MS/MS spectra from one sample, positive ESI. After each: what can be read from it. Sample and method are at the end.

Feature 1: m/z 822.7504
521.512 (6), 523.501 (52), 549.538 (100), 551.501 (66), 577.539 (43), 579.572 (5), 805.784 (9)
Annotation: The ion is C51H100NO6+. Retention time: 4110 s.

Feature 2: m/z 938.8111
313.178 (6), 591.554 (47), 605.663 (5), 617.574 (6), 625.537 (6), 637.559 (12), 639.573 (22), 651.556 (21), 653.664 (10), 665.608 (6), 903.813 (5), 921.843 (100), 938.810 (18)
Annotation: Tentative composition C60H108NO6+. Retention time: 4093 s.

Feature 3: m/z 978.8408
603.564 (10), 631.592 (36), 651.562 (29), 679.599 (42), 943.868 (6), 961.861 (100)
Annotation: Tentative composition C63H112NO6+. A better scan would help confirm this. Retention time: 4112 s.

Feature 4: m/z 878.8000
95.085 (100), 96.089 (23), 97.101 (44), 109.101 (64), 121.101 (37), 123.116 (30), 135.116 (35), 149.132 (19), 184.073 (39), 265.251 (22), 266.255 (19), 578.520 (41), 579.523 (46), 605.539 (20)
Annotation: Fragments with one fitting formula: 149.132 C11H17+, 135.116 C10H15+, 123.116 C9H15+, 121.101 C9H13+, 109.101 C8H13+, 97.101 C7H13+, 95.085 C7H11+. No formula scored well. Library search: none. Retention time: 4118 s.

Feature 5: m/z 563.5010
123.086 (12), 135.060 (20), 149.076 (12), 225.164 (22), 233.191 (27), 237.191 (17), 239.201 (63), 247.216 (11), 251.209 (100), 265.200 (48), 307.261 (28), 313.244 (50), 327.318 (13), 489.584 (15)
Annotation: The ion is C36H67O4+. A better scan would help confirm this. Retention time: 4114 s.

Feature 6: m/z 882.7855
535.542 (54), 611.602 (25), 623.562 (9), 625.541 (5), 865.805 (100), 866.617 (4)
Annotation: Tentative composition C57H104NO5+. A better scan would help confirm this. Some main peaks are unassigned, so the spectrum may be mixed. Retention time: 4088 s.

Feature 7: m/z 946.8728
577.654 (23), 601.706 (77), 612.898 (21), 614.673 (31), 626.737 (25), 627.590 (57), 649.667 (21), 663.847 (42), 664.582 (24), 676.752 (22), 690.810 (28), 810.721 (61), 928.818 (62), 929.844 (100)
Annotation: Tentative composition C60H116NO6+. Retention time: 4132 s.

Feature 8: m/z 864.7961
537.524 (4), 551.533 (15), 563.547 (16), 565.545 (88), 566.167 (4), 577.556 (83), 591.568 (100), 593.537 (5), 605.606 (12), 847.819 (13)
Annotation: The ion is C54H106NO6+. A better scan would help confirm this. Retention time: 4172 s.

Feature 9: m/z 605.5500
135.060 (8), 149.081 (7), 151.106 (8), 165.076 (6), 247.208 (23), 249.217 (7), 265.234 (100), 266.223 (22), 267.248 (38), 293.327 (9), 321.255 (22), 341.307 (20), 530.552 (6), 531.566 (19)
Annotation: The ion is C39H73O4+. A better scan would help confirm this. Retention time: 4157 s.

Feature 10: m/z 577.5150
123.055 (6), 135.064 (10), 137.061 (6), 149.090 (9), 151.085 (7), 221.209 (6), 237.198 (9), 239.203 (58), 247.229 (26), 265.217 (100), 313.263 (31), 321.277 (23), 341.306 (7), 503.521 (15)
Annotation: Tentative composition C37H69O4+. A better scan would help confirm this. Retention time: 4164 s.

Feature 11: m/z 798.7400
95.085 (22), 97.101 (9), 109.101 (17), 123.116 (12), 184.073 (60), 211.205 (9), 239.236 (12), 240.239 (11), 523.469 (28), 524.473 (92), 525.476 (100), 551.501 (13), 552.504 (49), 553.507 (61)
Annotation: Fragments with one fitting formula: 123.116 C9H15+, 109.101 C8H13+, 97.101 C7H13+, 95.085 C7H11+. No formula scored well. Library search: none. Retention time: 4074 s.

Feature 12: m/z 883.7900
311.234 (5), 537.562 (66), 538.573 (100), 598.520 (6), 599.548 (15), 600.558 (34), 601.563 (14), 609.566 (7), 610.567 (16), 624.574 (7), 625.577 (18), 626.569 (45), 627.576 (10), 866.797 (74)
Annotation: Tentative composition C57H104NO5+. The selected precursor is its M+1 isotope peak. Retention time: 4150 s.

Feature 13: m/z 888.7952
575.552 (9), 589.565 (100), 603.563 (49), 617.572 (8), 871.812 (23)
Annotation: Tentative composition C56H106NO6+. A better scan would help confirm this. Retention time: 4083 s.

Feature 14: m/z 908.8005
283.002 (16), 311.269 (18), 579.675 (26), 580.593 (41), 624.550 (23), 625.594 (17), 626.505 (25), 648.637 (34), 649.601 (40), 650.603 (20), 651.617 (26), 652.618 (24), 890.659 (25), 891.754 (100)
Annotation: Tentative composition C59H106NO5+. A better scan would help confirm this. Retention time: 4102 s.

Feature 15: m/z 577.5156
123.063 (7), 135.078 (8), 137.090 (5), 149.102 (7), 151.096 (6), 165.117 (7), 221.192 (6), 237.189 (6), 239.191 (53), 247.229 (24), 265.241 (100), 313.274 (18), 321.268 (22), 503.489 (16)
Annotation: The ion is C37H69O4+. A better scan would help confirm this. Retention time: 4103 s.

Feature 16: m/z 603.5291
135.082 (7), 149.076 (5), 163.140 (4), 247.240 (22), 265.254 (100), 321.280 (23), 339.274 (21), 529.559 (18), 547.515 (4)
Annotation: The ion is C39H71O4+. A better scan would help confirm this. Retention time: 4117 s.

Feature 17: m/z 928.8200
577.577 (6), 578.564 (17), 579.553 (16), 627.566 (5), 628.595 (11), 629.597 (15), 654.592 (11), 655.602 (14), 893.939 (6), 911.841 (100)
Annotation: Tentative composition C59H108NO6+. The selected precursor is its M+2 isotope peak. Retention time: 4097 s.

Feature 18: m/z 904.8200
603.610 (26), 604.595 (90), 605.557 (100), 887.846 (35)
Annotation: The ion is C57H108NO6+. The selected precursor is its M+2 isotope peak. Retention time: 4116 s.

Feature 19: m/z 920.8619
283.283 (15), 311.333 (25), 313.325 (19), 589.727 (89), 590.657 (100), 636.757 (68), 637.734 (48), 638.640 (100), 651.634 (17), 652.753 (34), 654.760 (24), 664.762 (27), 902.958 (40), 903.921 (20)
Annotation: The ion is C58H114NO6+. A better scan would help confirm this. Retention time: 4148 s.

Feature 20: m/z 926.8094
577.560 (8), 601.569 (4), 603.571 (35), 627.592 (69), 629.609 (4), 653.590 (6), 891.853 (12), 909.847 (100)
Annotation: The ion is C59H108NO6+. A better scan would help confirm this. Some main peaks are unassigned, so the spectrum may be mixed. Retention time: 4082 s.

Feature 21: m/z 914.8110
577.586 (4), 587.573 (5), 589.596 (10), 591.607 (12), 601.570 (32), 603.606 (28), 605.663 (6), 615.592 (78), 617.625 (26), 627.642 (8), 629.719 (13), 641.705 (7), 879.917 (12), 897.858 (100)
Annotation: Tentative composition C58H108NO6+. Retention time: 4107 s.

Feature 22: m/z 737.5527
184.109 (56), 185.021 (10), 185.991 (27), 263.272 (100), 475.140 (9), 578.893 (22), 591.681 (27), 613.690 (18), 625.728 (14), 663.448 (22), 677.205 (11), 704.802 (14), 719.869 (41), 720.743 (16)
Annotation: Tentative composition C42H78N2O6P+. A better scan would help confirm this. Retention time: 4124 s.

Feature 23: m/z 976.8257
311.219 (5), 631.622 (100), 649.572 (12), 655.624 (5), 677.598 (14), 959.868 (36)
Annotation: Tentative composition C63H110NO6+. A better scan would help confirm this. Confidence 0.70. Retention time: 4091 s.
Peaks: 311.219 C18H31O4+; 649.572 C41H77O5+

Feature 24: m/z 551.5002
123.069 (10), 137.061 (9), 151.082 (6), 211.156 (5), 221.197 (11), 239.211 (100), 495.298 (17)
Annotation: The ion is C35H67O4+. A better scan would help confirm this. Retention time: 4141 s.

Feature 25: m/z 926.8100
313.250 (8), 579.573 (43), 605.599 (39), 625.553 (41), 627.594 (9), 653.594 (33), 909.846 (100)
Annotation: Tentative composition C59H108NO6+. A better scan would help confirm this. Confidence 0.74. Retention time: 4143 s.
Peaks: 313.250 C22H33O+; 579.573 C41H73N+•; 605.599 C44H77+; 625.553 C42H73O3+

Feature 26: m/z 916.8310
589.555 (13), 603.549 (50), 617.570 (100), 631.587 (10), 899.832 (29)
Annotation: Likely formula C58H106O6 ([M+NH4]+, ion C58H110NO6+). A better scan would help confirm this. Confidence 0.90. Retention time: 4166 s.
Peaks: 589.555 C39H73O3+; 617.570 C37H77O6+

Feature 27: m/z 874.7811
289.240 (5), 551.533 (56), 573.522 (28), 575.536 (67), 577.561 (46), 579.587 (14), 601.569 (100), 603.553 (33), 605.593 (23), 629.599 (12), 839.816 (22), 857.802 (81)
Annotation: Tentative composition C55H104NO6+. Retention time: 4109 s.

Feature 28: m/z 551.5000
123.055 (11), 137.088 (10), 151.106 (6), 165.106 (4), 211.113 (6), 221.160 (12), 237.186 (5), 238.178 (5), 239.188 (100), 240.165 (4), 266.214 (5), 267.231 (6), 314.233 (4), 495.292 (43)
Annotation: The ion is C35H67O4+. A better scan would help confirm this. Retention time: 4069 s.

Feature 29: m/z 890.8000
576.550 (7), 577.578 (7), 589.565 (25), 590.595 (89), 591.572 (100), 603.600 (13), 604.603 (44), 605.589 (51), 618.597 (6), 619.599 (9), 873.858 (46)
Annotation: Tentative composition C56H106NO6+. The selected precursor is its M+2 isotope peak. Retention time: 4090 s.

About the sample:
Species: Homo sapiens
MS platform: LTQ Orbitrap Velos
Preparation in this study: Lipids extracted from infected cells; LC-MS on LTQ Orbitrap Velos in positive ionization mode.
Material: cells
Dose: MOI 5
Treatment: icSARS-CoV infection
Strain: 2B4
Method: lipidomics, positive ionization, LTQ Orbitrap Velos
Time: 48 h post-infection
Title: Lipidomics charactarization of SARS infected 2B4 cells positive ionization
